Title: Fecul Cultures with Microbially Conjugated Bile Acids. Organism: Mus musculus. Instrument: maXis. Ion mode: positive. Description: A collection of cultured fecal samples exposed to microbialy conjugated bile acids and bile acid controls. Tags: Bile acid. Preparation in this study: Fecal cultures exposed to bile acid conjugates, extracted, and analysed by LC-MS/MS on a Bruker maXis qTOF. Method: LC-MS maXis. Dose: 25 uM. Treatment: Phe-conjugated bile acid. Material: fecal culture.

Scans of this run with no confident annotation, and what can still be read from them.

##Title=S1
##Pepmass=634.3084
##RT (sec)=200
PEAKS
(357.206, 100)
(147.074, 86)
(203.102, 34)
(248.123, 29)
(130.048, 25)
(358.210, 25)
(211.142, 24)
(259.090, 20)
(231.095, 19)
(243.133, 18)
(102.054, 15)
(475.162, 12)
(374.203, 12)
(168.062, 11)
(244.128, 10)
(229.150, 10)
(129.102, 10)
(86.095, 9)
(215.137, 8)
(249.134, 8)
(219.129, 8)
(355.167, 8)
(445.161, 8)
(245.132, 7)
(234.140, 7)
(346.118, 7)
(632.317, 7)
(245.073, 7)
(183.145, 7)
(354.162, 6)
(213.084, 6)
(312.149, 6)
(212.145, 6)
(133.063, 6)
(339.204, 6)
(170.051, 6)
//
Small ions: 147.074 C5H11N2O3+, 129.102 C6H13N2O+, 102.054 C4H8NO2+, 86.095 C5H12N+. No confident formula. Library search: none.

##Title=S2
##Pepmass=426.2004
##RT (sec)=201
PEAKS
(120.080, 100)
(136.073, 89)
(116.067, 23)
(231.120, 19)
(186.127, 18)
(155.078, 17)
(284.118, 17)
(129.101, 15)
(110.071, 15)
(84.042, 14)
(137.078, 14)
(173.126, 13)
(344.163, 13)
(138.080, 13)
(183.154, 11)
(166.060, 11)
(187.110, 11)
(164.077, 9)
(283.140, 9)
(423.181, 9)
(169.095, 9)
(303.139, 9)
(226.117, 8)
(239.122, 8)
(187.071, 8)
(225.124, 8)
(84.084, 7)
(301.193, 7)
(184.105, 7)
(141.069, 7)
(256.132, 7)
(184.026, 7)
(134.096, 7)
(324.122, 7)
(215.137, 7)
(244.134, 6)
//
[M+H]+ of C23H27N3O5; a weak lead is Phe-Tyr-Pro, NC(Cc1ccccc1)C(=O)NC(Cc1ccc(O)cc1)C(=O)N1CCCC1C(=O)O or something close to it. Class: Carboxylic acids and derivatives. This scan alone may not settle the call. Confidence 0.55.
Peaks: 84.042 = C4H6NO+; 110.071 = C5H8N3+; 120.080 = C8H10N+; 129.101 = C6H13N2O+; 134.096 = C9H12N+; 136.073 = C8H10NO+; 141.069 = C11H9+; 166.060 = C7H8N3O2+; 169.095 = C8H13N2O2+; 173.126 = C8H17N2O2+; 184.105 = C8H14N3O2+; 186.127 = C13H16N+; 187.071 = C7H11N2O4+; 187.110 = C13H15O+; 215.137 = C10H19N2O3+; 226.117 = C10H16N3O3+; 231.120 = C11H19O5+; 256.132 = C16H18NO2+; 283.140 = C17H19N2O2+; 324.122 = C19H18NO4+
Chance of each structure for C23H27N3O5 [M+H]+: Phe-Tyr-Pro, NC(Cc1ccccc1)C(=O)NC(Cc1ccc(O)cc1)C(=O)N1CCCC1C(=O)O 0.55; Tyr-Phe-Pro, NC(Cc1ccc(O)cc1)C(=O)NC(Cc1ccccc1)C(=O)N1CCCC1C(=O)O 0.08; other 0.37

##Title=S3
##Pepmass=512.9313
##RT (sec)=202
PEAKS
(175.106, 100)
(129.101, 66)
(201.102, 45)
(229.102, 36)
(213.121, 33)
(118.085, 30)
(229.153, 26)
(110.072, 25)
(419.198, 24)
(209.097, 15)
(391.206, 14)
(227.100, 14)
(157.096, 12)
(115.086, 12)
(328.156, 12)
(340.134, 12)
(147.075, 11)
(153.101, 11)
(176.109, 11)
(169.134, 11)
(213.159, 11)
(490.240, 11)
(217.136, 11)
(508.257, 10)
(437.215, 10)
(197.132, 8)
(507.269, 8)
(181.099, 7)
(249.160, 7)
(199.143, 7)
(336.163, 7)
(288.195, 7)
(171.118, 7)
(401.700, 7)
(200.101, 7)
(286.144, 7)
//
Small ions: 118.085 C5H12NO2+, 115.086 C5H11N2O+. No confident formula. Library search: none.

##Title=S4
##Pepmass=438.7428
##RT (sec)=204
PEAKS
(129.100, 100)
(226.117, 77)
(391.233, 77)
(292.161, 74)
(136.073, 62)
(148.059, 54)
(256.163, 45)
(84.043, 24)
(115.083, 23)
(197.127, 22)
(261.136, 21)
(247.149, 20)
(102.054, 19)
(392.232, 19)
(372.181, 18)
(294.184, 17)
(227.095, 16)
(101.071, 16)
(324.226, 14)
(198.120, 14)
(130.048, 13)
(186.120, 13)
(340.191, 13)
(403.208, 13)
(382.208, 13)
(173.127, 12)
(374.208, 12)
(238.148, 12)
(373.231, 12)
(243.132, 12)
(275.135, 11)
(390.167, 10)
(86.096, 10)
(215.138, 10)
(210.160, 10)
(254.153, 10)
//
Small ions: 102.054 C4H8NO2+, 101.071 C4H9N2O+, 86.096 C5H12N+. No confident formula. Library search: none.

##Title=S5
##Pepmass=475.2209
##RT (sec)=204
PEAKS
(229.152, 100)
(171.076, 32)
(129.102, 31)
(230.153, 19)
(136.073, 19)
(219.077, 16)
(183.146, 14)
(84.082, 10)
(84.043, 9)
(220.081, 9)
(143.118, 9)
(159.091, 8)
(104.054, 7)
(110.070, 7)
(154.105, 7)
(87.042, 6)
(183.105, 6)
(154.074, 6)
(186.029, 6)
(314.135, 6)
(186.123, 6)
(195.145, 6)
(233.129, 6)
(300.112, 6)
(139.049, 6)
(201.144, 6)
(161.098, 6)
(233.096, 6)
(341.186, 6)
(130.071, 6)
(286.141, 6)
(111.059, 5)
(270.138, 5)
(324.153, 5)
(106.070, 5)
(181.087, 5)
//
Likely formula C20H34N4O7S ([M+H]+, ion C20H35N4O7S+). This scan alone may not settle the call. Confidence 0.92.
Peaks: 84.043 = C4H6NO+; 110.070 = C5H8N3+; 129.102 = C6H13N2O+; 139.049 = C6H7N2O2+; 143.118 = C7H15N2O+; 159.091 = C10H11N2+; 161.098 = C8H17OS+; 171.076 = C7H11N2O3+; 186.123 = C8H16N3O2+; 195.145 = C6H19N4O3+; 220.081 = C8H14NO6+; 229.152 = C11H21N2O3+; 341.186 = C17H29N2O3S+
Chance of each structure for C20H34N4O7S [M+H]+: CCC(C)C(NC(=O)C1CCCN1C(=O)C(CCSC)NC(=O)C(N)CC(=O)O)C(=O)O (in silico) 0.08; CSCCC(NC(=O)C(N)CC(=O)O)C(=O)N1CCCC1C(=O)NC(CC(C)C)C(=O)O (in silico) 0.03; other 0.89

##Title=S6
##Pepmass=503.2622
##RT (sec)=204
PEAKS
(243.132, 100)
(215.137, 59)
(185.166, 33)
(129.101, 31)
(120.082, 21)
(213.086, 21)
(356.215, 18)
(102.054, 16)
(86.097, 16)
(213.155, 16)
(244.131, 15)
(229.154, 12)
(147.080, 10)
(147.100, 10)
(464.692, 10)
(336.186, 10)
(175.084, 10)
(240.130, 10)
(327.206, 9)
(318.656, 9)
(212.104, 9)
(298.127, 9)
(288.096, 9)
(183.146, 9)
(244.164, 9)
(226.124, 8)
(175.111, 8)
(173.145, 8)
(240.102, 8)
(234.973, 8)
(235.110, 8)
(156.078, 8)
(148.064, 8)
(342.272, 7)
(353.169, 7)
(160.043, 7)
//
Small ions: 102.054 C4H8NO2+, 86.097 C5H12N+. Often a marker: 86.097 (leucine or isoleucine immonium); isomers are possible. No confident formula. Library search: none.

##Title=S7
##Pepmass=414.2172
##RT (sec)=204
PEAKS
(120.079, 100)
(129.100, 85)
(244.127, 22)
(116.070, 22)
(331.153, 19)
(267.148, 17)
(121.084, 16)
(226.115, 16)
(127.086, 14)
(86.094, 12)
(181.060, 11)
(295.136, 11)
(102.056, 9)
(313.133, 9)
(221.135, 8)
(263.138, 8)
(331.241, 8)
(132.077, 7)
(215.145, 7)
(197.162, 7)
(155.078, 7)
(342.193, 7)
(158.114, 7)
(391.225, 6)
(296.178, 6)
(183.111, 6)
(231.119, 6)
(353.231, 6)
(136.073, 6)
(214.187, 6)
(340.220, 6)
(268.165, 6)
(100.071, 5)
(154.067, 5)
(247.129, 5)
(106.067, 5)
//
Small ions: 116.070 C5H10NO2+, 102.056 C4H8NO2+, 86.094 C5H12N+. No confident formula. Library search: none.

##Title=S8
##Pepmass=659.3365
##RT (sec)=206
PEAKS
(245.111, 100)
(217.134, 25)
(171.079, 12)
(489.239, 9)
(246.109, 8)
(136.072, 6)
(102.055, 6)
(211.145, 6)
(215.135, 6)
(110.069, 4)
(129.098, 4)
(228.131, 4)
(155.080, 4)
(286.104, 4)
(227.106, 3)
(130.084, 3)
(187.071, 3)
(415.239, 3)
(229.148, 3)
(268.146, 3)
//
[M+H]+ of C32H46N6O9; a weak lead is CC(NC(=O)C(N)C(C)C)C(=O)N1CCCC1C(=O)NC(Cc1ccccc1)C(=O)N1CCCC1C(=O)NC(CCC(=O)O)C(=O)O or something close to it. Class: Carboxylic acids and derivatives. This scan alone may not settle the call. Confidence 0.68.
Peaks: 102.055 = C4H8NO2+; 110.069 = C5H8N3+; 171.079 = C12H11O+; 211.145 = C16H19+; 217.134 = C13H17N2O+
Chance of each structure for C32H46N6O9 [M+H]+: CC(NC(=O)C(N)C(C)C)C(=O)N1CCCC1C(=O)NC(Cc1ccccc1)C(=O)N1CCCC1C(=O)NC(CCC(=O)O)C(=O)O 0.68; other 0.32

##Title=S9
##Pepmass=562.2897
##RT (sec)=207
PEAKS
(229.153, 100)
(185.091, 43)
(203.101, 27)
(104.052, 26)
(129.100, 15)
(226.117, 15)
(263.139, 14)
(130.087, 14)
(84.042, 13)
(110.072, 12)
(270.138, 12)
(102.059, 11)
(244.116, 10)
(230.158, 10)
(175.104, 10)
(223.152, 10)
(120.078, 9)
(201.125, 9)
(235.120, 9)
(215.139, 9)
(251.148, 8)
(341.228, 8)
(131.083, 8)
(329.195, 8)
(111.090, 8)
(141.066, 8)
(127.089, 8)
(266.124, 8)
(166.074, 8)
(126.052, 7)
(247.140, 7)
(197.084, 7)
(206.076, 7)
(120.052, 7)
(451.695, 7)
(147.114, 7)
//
Likely formula C24H43N5O8S ([M+H]+, ion C24H44N5O8S+). This scan alone may not settle the call. Confidence 0.85.
Peaks: 104.052 = C4H10NS+; 111.090 = C6H11N2+; 120.078 = C8H10N+; 141.066 = C6H9N2O2+; 185.091 = C8H13N2O3+; 203.101 = C8H15N2O4+; 206.076 = C6H12N3O5+; 226.117 = C10H16N3O3+; 229.153 = C11H21N2O3+

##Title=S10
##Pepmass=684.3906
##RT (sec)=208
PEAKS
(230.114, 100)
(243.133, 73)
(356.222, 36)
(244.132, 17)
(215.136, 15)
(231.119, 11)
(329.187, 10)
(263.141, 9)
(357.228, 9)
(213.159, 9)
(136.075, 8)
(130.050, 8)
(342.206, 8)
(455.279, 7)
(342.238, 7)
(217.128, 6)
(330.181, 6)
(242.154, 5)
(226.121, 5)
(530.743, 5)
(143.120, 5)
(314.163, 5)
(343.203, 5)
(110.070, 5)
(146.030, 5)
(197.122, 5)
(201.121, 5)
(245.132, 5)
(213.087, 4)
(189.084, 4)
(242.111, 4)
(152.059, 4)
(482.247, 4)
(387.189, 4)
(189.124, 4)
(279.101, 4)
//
Likely formula C31H53N7O10 ([M+H]+, ion C31H54N7O10+). Class: Carboxylic acids and derivatives. Confidence 0.88.
Peaks: 110.070 = C5H8N3+; 130.050 = C5H8NO3+; 136.075 = C8H10NO+; 197.122 = C5H17N4O4+; 213.159 = C11H21N2O2+; 217.128 = C8H17N4O3+; 226.121 = C15H16NO+; 263.141 = C19H19O+; 387.189 = C21H27N2O5+

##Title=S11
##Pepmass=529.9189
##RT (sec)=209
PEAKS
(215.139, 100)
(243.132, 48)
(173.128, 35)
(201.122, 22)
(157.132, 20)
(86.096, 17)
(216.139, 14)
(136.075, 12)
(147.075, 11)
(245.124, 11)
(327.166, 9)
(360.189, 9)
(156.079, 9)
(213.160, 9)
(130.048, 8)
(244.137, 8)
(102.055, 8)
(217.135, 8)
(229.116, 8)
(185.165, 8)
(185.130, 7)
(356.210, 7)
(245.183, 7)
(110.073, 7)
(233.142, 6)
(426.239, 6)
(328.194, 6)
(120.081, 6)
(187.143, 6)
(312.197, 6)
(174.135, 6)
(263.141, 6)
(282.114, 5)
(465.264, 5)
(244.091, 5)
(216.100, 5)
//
Small ions: 120.081 C8H10N+, 102.055 C4H8NO2+, 86.096 C5H12N+. Often a marker: 86.096 (leucine or isoleucine immonium); isomers are possible. No confident formula. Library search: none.

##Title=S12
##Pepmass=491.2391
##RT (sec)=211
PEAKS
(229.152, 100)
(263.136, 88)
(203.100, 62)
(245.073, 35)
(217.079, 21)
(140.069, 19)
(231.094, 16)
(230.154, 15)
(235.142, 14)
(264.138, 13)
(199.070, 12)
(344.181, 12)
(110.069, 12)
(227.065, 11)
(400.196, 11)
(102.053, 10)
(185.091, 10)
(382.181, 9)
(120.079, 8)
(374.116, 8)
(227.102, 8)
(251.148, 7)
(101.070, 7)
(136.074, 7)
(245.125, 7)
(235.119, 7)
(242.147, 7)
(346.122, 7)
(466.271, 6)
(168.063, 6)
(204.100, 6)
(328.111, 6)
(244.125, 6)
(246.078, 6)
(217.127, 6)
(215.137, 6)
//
Small ions: 102.053 C4H8NO2+, 101.070 C4H9N2O+. No confident formula. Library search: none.

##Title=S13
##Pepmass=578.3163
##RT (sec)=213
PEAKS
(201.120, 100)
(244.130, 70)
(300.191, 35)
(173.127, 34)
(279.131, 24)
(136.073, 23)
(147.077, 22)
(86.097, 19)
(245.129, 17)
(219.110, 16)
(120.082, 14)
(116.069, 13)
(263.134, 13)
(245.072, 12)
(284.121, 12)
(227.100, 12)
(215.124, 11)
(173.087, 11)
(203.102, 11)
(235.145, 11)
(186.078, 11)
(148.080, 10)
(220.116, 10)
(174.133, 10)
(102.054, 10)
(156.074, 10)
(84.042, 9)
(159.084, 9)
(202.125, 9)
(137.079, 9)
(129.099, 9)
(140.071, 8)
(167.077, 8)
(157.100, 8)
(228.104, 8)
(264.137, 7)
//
Likely formula C28H43N5O8 ([M+H]+, ion C28H44N5O8+). Confidence 0.76.
Peaks: 86.097 = C5H12N+; 102.054 = C4H8NO2+; 116.069 = C5H10NO2+; 147.077 = C5H11N2O3+; 156.074 = C6H10N3O2+; 157.100 = C12H13+; 173.127 = C8H17N2O2+; 203.102 = C8H15N2O4+; 219.110 = C12H15N2O2+; 227.100 = C10H15N2O4+; 235.145 = C18H19+; 264.137 = C18H18NO+; 279.131 = C14H19N2O4+; 284.121 = C12H18N3O5+

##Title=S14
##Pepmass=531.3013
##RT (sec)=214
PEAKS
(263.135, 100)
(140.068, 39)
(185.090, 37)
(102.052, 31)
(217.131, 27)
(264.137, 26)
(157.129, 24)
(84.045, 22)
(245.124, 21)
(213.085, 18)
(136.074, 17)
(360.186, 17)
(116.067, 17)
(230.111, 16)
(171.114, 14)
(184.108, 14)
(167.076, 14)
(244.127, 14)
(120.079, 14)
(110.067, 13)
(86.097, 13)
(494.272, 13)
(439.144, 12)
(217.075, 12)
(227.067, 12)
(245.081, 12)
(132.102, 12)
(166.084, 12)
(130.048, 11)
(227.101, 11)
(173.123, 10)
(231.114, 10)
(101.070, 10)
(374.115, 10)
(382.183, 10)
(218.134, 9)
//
Small ions: 132.102 C6H14NO2+, 101.070 C4H9N2O+, 86.097 C5H12N+, 84.045 C4H6NO+. Often a marker: 84.045 (glutamate or glutamine fragment); isomers are possible. No confident formula. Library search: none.

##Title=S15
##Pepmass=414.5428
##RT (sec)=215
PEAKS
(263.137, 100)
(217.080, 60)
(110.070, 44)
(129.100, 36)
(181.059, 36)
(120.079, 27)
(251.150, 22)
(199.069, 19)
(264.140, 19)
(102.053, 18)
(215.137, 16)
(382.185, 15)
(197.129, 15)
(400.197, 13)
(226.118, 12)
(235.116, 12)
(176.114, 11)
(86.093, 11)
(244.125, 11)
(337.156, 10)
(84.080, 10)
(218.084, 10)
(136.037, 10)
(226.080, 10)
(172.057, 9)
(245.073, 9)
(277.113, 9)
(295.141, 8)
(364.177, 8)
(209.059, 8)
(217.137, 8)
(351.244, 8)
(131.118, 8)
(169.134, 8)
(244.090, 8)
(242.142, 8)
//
Small ions: 102.053 C4H8NO2+, 84.080 C5H10N+. No confident formula. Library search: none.

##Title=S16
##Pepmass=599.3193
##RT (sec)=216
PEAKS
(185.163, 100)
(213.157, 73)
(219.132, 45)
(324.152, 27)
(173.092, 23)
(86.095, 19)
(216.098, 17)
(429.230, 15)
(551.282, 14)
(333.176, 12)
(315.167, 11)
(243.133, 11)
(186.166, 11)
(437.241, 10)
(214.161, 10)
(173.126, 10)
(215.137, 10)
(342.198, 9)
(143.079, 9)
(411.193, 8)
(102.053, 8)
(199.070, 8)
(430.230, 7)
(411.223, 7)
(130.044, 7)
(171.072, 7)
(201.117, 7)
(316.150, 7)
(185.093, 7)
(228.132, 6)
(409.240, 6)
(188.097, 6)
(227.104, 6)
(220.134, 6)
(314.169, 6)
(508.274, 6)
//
Small ions: 102.053 C4H8NO2+, 86.095 C5H12N+. Often a marker: 86.095 (leucine or isoleucine immonium); isomers are possible. No confident formula. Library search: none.
